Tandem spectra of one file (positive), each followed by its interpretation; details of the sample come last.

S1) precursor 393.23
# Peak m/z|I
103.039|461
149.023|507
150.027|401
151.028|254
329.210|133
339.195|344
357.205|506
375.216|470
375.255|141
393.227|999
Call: Low-mass fragments fit 103.039 C4H7O3+. RT = 4.8 min

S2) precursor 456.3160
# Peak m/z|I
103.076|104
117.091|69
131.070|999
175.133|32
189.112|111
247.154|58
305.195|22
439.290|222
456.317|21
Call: Unassigned. RT = 4.7 min

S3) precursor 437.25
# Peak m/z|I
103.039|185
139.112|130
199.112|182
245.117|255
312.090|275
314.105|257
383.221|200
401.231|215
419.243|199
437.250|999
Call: Low-mass fragments fit 103.039 C4H7O3+. RT = 4.6 min

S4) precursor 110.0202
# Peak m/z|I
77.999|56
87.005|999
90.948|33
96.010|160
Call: Reads as magnesium adduct ion (MgC2H4N3O+). Confidence 0.92. RT = 4.8 min

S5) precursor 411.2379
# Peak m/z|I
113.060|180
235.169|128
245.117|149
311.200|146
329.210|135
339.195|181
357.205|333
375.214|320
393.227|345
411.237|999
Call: No annotation. RT = 4.6 min

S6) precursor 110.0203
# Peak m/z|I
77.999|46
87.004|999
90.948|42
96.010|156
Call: Reads as magnesium adduct ion (MgC2H4N3O+). Confidence 0.92. RT = 4.6 min

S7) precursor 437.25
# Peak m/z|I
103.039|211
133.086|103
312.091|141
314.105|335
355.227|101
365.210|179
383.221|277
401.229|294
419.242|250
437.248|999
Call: Low-mass fragments fit 103.039 C4H7O3+. RT = 4.7 min

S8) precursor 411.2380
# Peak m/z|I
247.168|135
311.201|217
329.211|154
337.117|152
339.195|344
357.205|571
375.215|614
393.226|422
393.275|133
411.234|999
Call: No annotation. RT = 4.8 min

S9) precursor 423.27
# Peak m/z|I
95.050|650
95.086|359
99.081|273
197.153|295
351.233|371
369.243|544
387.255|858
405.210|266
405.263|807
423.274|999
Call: Low-mass fragments fit 95.086 C7H11+. RT = 4.8 min

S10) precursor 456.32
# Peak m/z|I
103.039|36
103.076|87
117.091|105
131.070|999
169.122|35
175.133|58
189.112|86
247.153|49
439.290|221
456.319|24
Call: Not annotated. RT = 4.6 min

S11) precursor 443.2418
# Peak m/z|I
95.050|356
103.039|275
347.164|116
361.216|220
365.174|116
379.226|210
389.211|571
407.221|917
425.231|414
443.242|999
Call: Low-mass fragments fit 103.039 C4H7O3+. RT = 4.8 min

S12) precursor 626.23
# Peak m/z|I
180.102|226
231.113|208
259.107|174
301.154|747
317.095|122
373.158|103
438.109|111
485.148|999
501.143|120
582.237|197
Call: No annotation. RT = 4.8 min

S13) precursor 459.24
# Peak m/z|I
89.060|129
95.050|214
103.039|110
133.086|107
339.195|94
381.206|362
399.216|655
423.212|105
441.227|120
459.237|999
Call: Low-mass fragments fit 103.039 C4H7O3+, 89.060 C4H9O2+. RT = 4.7 min

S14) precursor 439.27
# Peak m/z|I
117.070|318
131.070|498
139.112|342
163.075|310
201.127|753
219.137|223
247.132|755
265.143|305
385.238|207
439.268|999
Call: Low-mass fragments fit 117.070 C9H9+. RT = 4.6 min

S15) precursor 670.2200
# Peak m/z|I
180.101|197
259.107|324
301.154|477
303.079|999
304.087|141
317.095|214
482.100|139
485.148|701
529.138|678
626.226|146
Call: No confident match or formula. RT = 4.7 min

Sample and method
Organism: Homo sapiens
Mass spectrometer: Q Exactive
Method: Q Exactive
Material: feces
Project: AMG SeedGrant
Tags: fecal, American gut, uk gut
